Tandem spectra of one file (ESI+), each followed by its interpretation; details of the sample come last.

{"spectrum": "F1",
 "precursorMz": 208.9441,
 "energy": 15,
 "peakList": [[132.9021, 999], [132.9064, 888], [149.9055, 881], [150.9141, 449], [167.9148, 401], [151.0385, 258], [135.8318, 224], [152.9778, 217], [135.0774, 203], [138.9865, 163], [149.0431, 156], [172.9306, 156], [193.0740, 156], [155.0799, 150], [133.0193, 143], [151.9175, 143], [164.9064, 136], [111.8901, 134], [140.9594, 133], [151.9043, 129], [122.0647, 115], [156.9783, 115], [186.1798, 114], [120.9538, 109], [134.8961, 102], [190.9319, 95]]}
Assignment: Reads as inorganic or metal-containing ion. A better scan would help confirm this. Observed at 7.7 min.

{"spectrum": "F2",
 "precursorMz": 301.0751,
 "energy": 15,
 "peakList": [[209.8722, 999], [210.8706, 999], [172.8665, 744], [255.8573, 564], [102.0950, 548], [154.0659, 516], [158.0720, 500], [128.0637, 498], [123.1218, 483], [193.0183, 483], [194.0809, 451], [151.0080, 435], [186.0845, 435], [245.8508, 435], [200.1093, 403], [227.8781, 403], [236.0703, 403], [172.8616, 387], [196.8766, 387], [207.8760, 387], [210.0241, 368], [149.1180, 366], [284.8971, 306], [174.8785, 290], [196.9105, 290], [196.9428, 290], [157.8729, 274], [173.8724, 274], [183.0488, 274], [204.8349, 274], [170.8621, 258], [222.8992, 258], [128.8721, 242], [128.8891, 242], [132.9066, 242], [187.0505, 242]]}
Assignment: Composition C18H15NaOP+; not identified further. Another ion of the same compound would help confirm this. Much of the strong signal is not assigned to this ion. Observed at 8.1 min.

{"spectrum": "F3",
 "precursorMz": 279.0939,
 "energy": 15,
 "peakList": [[201.0471, 999, "C12H10OP+ (C6H6 lost)"], [279.0946, 405, "C18H16OP+ precursor"], [202.0471, 131], [173.0538, 86], [173.0486, 82], [133.0199, 72], [171.0370, 47], [183.0349, 41], [235.0433, 35], [147.8749, 31], [256.2426, 31], [154.0779, 28], [129.0647, 24], [114.9508, 24], [109.8734, 23], [222.9432, 21], [248.2788, 21], [175.1358, 21], [198.8638, 21]]}
Assignment: [M+H]+ of C18H15OP; best candidate, uncertain: Triphenylphosphine oxide, O=P(c1ccccc1)(c1ccccc1)c1ccccc1. A better scan would help confirm this. Observed at 8.2 min.
Ranked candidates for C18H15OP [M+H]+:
  Triphenylphosphine oxide, O=P(c1ccccc1)(c1ccccc1)c1ccccc1 (0.54)
  none of these (0.46)

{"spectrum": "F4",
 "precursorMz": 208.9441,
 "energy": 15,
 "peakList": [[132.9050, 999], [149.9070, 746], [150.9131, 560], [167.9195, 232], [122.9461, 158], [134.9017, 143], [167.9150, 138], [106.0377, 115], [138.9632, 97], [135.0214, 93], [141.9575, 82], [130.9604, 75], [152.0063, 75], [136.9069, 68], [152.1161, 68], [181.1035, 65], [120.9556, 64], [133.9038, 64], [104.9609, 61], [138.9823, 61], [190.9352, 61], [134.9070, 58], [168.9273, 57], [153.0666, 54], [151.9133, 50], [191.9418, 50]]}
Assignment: Reads as inorganic or metal-containing ion. Observed at 8.2 min.

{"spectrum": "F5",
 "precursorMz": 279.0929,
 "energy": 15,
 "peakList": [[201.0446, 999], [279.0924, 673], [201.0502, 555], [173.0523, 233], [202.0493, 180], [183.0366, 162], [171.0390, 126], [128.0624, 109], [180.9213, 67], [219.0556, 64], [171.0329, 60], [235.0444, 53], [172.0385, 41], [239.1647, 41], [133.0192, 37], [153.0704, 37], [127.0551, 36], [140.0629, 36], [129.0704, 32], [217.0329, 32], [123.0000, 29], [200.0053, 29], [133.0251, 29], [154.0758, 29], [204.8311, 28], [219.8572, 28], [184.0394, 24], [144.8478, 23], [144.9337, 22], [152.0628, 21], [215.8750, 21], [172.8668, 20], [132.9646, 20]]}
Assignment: Composition C18H16OP+; not identified further. Observed at 8.4 min.

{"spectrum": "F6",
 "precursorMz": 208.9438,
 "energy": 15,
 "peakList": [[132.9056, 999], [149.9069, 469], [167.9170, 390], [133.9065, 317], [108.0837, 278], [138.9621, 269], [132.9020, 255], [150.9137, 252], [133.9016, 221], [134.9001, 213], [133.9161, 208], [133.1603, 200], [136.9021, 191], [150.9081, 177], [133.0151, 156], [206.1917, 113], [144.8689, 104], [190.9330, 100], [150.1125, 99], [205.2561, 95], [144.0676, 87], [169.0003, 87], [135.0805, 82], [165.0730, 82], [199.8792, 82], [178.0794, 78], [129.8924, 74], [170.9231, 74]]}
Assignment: Reads as inorganic or metal-containing ion. A better scan would help confirm this. Observed at 8.5 min.

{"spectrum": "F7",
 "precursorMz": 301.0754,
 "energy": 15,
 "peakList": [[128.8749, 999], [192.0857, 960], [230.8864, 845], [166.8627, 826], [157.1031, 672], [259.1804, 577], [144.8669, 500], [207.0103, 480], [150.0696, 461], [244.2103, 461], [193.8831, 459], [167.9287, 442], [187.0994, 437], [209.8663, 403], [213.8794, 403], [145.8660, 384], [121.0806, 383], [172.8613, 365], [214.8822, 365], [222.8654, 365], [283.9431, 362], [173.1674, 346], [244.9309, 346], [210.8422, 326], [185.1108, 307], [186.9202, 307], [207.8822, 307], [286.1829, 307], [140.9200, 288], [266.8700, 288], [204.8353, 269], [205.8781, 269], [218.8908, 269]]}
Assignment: Best ion formula, uncertain: C18H15NaOP+. Another ion of the same compound would help confirm this. Much of the strong signal is not assigned to this ion. Observed at 8.6 min.

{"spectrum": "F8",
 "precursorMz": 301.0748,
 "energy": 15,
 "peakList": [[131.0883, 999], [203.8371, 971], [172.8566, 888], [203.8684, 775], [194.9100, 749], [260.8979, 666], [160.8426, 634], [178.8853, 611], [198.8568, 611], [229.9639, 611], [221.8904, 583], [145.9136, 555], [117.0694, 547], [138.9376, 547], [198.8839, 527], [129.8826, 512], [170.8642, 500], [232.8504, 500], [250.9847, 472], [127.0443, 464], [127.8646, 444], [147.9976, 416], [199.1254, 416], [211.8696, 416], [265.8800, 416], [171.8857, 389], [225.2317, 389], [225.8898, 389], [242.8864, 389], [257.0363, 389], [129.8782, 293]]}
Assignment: Composition C18H15NaOP+; not identified further. Another ion of the same compound would help confirm this. Much of the strong signal is not assigned to this ion. Observed at 8.9 min.

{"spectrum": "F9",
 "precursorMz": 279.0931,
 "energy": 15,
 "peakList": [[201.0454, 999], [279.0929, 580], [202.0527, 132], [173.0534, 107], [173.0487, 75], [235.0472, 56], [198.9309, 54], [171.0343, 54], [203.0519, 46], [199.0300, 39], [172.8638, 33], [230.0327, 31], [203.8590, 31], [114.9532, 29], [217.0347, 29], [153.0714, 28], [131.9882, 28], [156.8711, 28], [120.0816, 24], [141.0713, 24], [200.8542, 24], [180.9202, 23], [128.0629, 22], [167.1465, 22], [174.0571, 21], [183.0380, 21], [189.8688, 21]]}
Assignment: Composition C18H16OP+; not identified further. A better scan would help confirm this. Observed at 9.0 min.

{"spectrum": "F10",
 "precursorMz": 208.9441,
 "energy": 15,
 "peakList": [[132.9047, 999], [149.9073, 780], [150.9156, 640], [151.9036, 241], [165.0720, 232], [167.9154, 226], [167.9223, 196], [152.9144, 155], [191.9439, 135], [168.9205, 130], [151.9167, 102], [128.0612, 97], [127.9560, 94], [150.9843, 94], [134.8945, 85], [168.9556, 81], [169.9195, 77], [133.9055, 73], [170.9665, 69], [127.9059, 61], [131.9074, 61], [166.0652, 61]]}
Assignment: Reads as inorganic or metal-containing ion. Observed at 9.1 min.

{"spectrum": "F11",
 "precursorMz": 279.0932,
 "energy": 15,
 "peakList": [[201.0462, 999, "C12H10OP+ (C6H6 lost)"], [279.0936, 456, "C18H16OP+ precursor"], [171.0372, 95], [183.0363, 87], [202.0509, 81], [235.0454, 65], [173.0512, 61], [114.9521, 46], [128.0627, 40], [154.0766, 32], [174.0534, 26], [173.0565, 26], [123.0023, 24], [156.8935, 24], [235.0565, 22], [174.0576, 22], [133.0215, 21], [245.0146, 21], [198.9306, 20]]}
Assignment: [M+H]+ of C18H15OP; best candidate, uncertain: Triphenylphosphine oxide, O=P(c1ccccc1)(c1ccccc1)c1ccccc1. Likely class: Benzene and substituted derivatives. A better scan would help confirm this. Observed at 9.2 min.
Ranked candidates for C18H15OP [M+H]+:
  Triphenylphosphine oxide, O=P(c1ccccc1)(c1ccccc1)c1ccccc1 (0.70)
  none of these (0.30)

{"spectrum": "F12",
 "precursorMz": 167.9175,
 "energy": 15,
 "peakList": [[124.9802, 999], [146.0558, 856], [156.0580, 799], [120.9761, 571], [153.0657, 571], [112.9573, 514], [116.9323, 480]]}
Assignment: Reads as inorganic or metal-containing ion. A better scan would help confirm this. Observed at 9.3 min.

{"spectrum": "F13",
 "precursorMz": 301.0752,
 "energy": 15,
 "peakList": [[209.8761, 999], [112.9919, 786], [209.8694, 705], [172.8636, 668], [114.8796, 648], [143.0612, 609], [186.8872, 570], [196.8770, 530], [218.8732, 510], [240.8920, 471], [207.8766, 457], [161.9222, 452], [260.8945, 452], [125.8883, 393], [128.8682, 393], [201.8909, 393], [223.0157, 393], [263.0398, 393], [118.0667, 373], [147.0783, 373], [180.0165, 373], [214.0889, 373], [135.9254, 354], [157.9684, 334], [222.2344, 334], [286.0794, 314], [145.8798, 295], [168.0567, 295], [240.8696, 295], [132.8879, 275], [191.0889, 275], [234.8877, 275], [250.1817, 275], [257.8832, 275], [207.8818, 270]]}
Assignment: Best ion formula, uncertain: C18H15NaOP+. Another ion of the same compound would help confirm this. Much of the strong signal is not assigned to this ion. Observed at 9.5 min.

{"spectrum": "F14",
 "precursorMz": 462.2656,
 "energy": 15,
 "peakList": [[337.2532, 999, "C24H33O+ (C2H7NO3S lost)"], [126.0226, 759, "C2H8NO3S+"], [319.2418, 653, "C24H31+ (C2H9NO4S lost)"], [209.1326, 606, "C16H17+"], [175.8388, 550], [126.8646, 490], [199.1494, 425, "C15H19+"], [334.1965, 407, "C20H30O2S+•"], [105.0707, 402, "C8H9+"], [462.2601, 387], [157.1015, 381, "C12H13+"], [183.1175, 365, "C14H15+"], [103.0407, 350], [133.1503, 348], [145.1022, 339, "C11H13+"], [227.1428, 332, "C16H19O+"], [117.1081, 313], [185.1335, 304, "C14H17+"], [213.1649, 292, "C16H21+"], [119.0859, 277, "C9H11+"], [133.1016, 276, "C10H13+"], [169.1020, 270, "C13H13+"], [146.8317, 267], [209.0278, 253, "C10H9O3S+"], [225.1645, 249, "C17H21+"], [177.1227, 248], [288.1438, 245, "C17H22NOS+ (C9H18O3 lost)"], [377.1715, 240], [338.2544, 240], [173.0319, 238], [244.1295, 236, "C16H20S+•"], [159.1162, 228, "C12H15+"], [208.0640, 225, "C7H14NO4S+"], [216.1924, 214], [215.0150, 204], [246.2507, 204]]}
Assignment: Best ion formula, uncertain: C26H40NO4S+. Observed at 10.8 min.

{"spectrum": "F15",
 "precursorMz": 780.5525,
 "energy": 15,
 "peakList": [[184.0741, 999], [597.4818, 575], [780.5533, 549, "C42H80NNaO8P+ precursor"], [721.4772, 223, "C39H71NaO8P+ (C3H9N lost)"], [575.5004, 210, "C35H68NaO4+"], [598.4860, 176], [722.4825, 154, "C39H72NaO8P+•"], [146.9813, 112, "C2H5NaO4P+"], [761.6400, 95], [516.9506, 83], [599.4991, 80], [125.0006, 75], [721.4617, 66], [575.5120, 60], [740.8794, 59], [136.0758, 59, "C8H10NO+"], [576.5010, 58], [703.4602, 55], [721.3732, 52], [185.0728, 51], [776.1837, 45], [575.0362, 42], [778.8477, 41], [169.0988, 40], [727.2659, 40], [723.4858, 37], [120.0821, 37], [596.4803, 37], [624.2905, 37], [125.0729, 36], [137.0813, 36], [479.9538, 35], [596.2143, 35], [712.8724, 34], [753.1891, 34], [723.1298, 34]]}
Assignment: Best ion formula, uncertain: C42H80NNaO8P+. The spectrum may be mixed. Observed at 11.3 min.

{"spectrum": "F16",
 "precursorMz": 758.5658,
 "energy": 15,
 "peakList": [[184.0734, 999, "C5H15NO4P+"], [758.5668, 145, "C42H81NO8P+ precursor"], [337.8221, 143], [335.7255, 78], [125.0010, 71], [185.0789, 33]]}
Assignment: A weak lead: PC 34:2, C42H80NO8P, [M+H]+. Another ion of the same compound would help confirm this. The spectrum may be mixed. Observed at 11.4 min.

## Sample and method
Instrument: Waters SYNAPT G2-S
